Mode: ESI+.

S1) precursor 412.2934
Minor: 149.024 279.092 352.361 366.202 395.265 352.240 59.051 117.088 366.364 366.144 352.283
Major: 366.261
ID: No formula scored well. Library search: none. Eluted at 562 s.

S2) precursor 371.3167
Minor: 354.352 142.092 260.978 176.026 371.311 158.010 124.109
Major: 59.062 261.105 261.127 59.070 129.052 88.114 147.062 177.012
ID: Tentative composition C22H43O4+. A better scan would help confirm this. Some main peaks are unassigned, so the spectrum may be mixed. Eluted at 568 s.

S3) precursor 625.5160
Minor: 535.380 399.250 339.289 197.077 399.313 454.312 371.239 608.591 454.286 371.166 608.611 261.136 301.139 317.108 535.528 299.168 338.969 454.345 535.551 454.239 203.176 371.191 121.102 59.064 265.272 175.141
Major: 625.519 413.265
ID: Ranked ion formulas (unconfirmed): C36H69N2O6+ (score 0.10, explains 48%). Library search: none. Eluted at 569 s.

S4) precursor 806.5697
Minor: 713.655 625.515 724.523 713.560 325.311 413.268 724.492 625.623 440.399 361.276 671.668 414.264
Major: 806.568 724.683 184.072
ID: Tentative composition C46H81NO8P+. Eluted at 570 s.

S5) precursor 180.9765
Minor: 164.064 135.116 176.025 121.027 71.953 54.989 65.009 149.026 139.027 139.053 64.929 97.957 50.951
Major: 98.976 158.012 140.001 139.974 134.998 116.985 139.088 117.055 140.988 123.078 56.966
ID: Probably not a sample metabolite as such: iron adduct ion, FeC7H9S+. Eluted at 571 s.

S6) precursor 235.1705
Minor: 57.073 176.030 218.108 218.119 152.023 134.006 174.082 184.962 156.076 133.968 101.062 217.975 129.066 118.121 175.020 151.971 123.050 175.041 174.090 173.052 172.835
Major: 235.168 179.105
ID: Tentative composition C15H23O2+. This spectrum alone may not be enough to confirm it. Eluted at 574 s.

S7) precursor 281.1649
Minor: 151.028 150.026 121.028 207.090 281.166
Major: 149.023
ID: Tentative composition C16H23O4+. The selected precursor is its M+2 isotope peak. Eluted at 576 s.

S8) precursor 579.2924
Minor: 577.519 579.288 [precursor] 449.336
Major: 301.141 [C16H22NaO4+]
ID: Tentative composition C32H44NaO8+. Eluted at 577 s.

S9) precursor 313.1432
Minor: 205.084 124.078
Major: 149.023 [C8H5O3+] 91.054 [C7H7+]
ID: [M+H]+ of C19H20O4; probably Benzyl butyl phthalate, CCCCOC(=O)c1ccccc1C(=O)OCc1ccccc1 or a near isomer. Eluted at 579 s.
Structure candidates for C19H20O4 [M+H]+, most likely first: 45% Benzyl butyl phthalate, CCCCOC(=O)c1ccccc1C(=O)OCc1ccccc1 | 55% something else

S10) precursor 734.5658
Minor: 442.340 425.311
Major: 734.569 [precursor] 603.536 [C39H71O4+] 184.074 [C5H15NO4P+]
ID: Tentative composition C40H81NO8P+. A better scan would help confirm this. Eluted at 580 s.
Structure candidates for C40H80NO8P [M+H]+, most likely first: 30% CCCCCCCCCCCCCCCCC(=O)OCC(COP(=O)(O)OCCNC)OC(=O)CCCCCCCCCCCCCCCC | 70% something else

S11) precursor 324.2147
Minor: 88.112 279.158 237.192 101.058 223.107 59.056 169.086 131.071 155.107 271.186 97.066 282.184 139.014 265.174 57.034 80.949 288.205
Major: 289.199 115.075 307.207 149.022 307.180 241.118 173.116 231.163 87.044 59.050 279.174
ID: Precursor loses C2H7N to 279.158. By mass alone: 155.107 C9H15O2+, 88.112 C5H14N+, 87.044 C4H7O2+, 59.050 C3H7O+, 57.034 C3H5O+. No formula scored well. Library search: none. Eluted at 581 s.

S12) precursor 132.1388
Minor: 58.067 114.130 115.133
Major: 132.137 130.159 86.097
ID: Precursor loses C2H6O to 86.097. By mass alone: 86.097 C5H12N+. No formula scored well. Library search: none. Eluted at 584 s.

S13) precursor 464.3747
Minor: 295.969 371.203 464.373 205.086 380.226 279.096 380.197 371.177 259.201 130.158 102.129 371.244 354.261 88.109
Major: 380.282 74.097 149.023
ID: Tentative composition C28H50NO4+. A better scan would help confirm this. Eluted at 584 s.

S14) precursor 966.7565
Minor: 621.488 [C41H65O4+] 841.155 623.500 [C41H67O4+] 845.759 655.564 [C43H75O4+] 492.399 [C34H52O2+•] 495.436 840.621 845.571 840.586 840.550 840.779 949.734 [C63H97O6+ (loss of NH3)] 311.242 567.440 [C37H59O4+] 693.490 [C47H65O4+] 845.838 695.504 [C47H67O4+] 775.541 743.635 [C51H83O3+] 803.688 [C54H91O4+] 380.283 743.594 840.832 313.276
Major: 966.759 [precursor] 845.669 840.708 [C53H94NO6+]
ID: Tentative composition C63H100NO6+. Eluted at 585 s.

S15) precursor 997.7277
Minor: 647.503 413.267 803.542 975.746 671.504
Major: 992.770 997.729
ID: Tentative composition C65H98NaO6+. Another ion of the same compound would help confirm this. Eluted at 588 s.

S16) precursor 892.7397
Minor: 875.721 521.455 [C33H61O4+] 845.679 857.709 519.442 [C33H59O4+] 495.441 [C31H59O4+] 623.511 575.501 [C37H67O4+] 549.490 649.522 [C43H69O4+] 619.469 [C41H63O4+] 734.564 493.422 [C31H57O4+] 311.245 834.601 593.453 577.518 535.467
Major: 892.742 [precursor] 792.551 651.535 [C43H71O4+] 792.711 [C49H94NO6+] 547.473 [C35H63O4+]
ID: Composition C57H98NO6+; not identified further. Eluted at 589 s.

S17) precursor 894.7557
Minor: 761.640 [C51H85O4+] 271.049 778.571 761.610 239.057 778.530 637.565 597.498 877.741 778.796 289.061 778.743 [C53H96NO2+] 507.336 743.762 479.307 255.057 877.716 599.518 573.479
Major: 301.140 778.659 [C55H86O2+•] 743.623 [C47H83O6+] 894.753 [precursor] 491.338 [C29H47O6+]
ID: Tentative composition C57H100NO6+. Eluted at 593 s.

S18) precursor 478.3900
Minor: 366.262 [C21H36NO4+]
Major: 88.112 [C5H14N+] 478.388 [precursor]
ID: Tentative composition C29H52NO4+. Eluted at 594 s.

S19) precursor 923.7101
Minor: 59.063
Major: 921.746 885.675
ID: Tentative composition C59H96NaO6+. Another ion of the same compound would help confirm this. Eluted at 595 s.

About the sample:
Sample origin: Mus musculus
Run details: material: retinal tissue; time: 1 year old; genotype: Abca1/Abcg1 double knockout, cone specific
Data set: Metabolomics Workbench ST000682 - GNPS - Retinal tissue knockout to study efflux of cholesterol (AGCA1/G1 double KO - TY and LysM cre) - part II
